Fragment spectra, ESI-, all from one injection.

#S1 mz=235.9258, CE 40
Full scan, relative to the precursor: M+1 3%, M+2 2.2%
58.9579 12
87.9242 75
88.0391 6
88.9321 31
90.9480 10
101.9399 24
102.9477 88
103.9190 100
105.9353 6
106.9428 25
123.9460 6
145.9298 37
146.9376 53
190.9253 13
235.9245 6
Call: Reads as inorganic or metal-containing ion. (p = 0.80). Eluted at 5.8 min.

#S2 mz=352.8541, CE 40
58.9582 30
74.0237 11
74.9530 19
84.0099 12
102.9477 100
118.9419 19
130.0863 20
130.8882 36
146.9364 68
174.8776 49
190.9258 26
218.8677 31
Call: Reads as inorganic or metal-containing ion. (p = 0.80). Eluted at 5.8 min.

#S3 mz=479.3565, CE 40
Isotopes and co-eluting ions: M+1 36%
78.9580 2
79.9568 2
96.9604 1
100.9323 5
115.9199 4
116.9282 2
183.0127 2
197.0269 7 C9H9O3S-
209.0274 1
218.8734 3
323.1669 4 C18H27O3S-
337.1804 7 C19H29O3S-
351.1978 8 C20H31O3S-
356.8190 1
365.2162 4
479.3558 100 precursor
Call: Tentative composition C29H51O3S-. (p = 0.77). Eluted at 5.9 min.
Chance of each structure for C29H52O3S [M-H]-: 6% CCCCCCCCCCCCc1c(CCCCCCCCCCC)cccc1S(=O)(=O)O (in silico); 4% CCCCCCCCCCCCc1cccc(S(=O)(=O)O)c1CCCCCCCCCCC (in silico); 90% not listed

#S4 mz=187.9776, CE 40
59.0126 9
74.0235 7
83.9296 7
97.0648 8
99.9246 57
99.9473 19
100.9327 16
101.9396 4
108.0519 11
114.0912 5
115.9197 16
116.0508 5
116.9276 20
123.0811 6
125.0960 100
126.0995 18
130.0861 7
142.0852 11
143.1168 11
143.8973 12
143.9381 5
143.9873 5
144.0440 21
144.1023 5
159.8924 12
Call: Not annotated. The spectrum may be mixed. Eluted at 5.9 min.

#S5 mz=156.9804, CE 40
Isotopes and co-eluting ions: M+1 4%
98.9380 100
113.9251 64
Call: Reads as inorganic or metal-containing ion. (p = 0.80). Eluted at 5.8 min.

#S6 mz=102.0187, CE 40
59.0127 20 C2H3O2-
60.0080 45 CH2NO2-
84.9299 4
99.9248 22
102.0185 100 precursor
Call: Tentative composition C3H4NO3-. (p = 0.83) The spectrum may be mixed. Eluted at 5.9 min.

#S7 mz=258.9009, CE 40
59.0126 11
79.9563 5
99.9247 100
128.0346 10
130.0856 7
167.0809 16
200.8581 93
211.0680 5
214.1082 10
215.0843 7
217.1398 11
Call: Reads as inorganic or metal-containing ion. (p = 0.80) The spectrum may be mixed. Eluted at 5.8 min.

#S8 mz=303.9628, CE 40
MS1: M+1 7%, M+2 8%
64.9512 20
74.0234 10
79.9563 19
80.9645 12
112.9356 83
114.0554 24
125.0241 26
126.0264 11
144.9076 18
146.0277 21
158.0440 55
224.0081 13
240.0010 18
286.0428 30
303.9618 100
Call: By mass alone: 74.0234 C2H4NO2-. Eluted at 6.0 min.

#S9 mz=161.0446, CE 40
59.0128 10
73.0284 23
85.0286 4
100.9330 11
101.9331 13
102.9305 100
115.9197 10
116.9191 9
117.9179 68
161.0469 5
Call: Tentative composition C6H9O5-. Some main peaks are unassigned, so the spectrum may be mixed. The spectrum may be mixed. Eluted at 5.8 min.

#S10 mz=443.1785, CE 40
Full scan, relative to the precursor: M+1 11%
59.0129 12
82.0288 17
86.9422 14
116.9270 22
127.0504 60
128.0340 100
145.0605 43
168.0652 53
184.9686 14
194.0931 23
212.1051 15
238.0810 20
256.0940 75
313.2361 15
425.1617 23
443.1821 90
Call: Likely magnesium adduct ion: MgC16H34NO9Cl-. (p = 0.53). Eluted at 5.9 min.

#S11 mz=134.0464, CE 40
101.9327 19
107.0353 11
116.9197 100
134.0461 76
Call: The ion is C5H4N5-. Some main peaks are unassigned, so the spectrum may be mixed. The spectrum may be mixed. Eluted at 5.8 min.

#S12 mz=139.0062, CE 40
96.9590 100 HO4S-
139.0052 47 precursor
Call: C3H7O4S-; most likely C3H8O4S as [M-H]-. No structure assigned. (p = 0.79). Eluted at 6.0 min.
Chance of each structure for C3H8O4S [M-H]-: 14% propyl hydrogen sulfate, CCCOS(=O)(=O)O; 7% propan-2-yl hydrogen sulfate, CC(C)OS(=O)(=O)O; 3% 3-hydroxypropane-1-sulfonic acid, O=S(=O)(O)CCCO; 76% not listed

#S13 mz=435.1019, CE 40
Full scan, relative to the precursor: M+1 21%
78.9570 2
79.9556 4
80.9639 7 HO3S-
127.0487 2
171.0748 5 C7H11N2O3-
224.0557 2 C10H10NO5-
224.1020 2
225.0383 2
252.0529 5
267.1448 2
302.1086 2
353.1209 2
371.1391 26 C23H19N2O3-
405.1674 3
435.0960 100 precursor
Call: [M-H]- of C23H20N2O5S; best candidate, uncertain: Cc1cc(C)c(Nc2cc(S(=O)(=O)O)c(N)c3c2C(=O)c2ccccc2C3=O)c(C)c1. Likely class: Anthracenes. (p = 0.55). Eluted at 6.0 min.
Chance of each structure for C23H20N2O5S [M-H]-: 55% Cc1cc(C)c(Nc2cc(S(=O)(=O)O)c(N)c3c2C(=O)c2ccccc2C3=O)c(C)c1; 45% not listed

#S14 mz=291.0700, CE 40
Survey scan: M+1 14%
79.9562 31
211.1120 100 C15H15O-
291.0680 65 precursor
Call: Tentative composition C15H15O4S-. (p = 0.52). Eluted at 5.9 min.

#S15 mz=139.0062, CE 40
96.9589 100 HO4S-
139.0053 52 precursor
Call: C3H7O4S-; most likely C3H8O4S as [M-H]-. No structure assigned. This scan alone may not settle the call. (p = 0.73). Eluted at 6.0 min.
Chance of each structure for C3H8O4S [M-H]-: 11% propyl hydrogen sulfate, CCCOS(=O)(=O)O; 6% propan-2-yl hydrogen sulfate, CC(C)OS(=O)(=O)O; 3% 3-hydroxypropane-1-sulfonic acid, O=S(=O)(O)CCCO; 80% not listed

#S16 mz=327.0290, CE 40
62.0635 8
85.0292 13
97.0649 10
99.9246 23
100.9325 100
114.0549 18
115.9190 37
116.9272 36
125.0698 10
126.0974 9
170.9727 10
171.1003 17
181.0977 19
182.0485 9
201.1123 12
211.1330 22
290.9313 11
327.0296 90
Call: By mass alone: 114.0549 C5H8NO2-, 85.0292 C4H5O2-. The spectrum may be mixed. Eluted at 6.0 min.
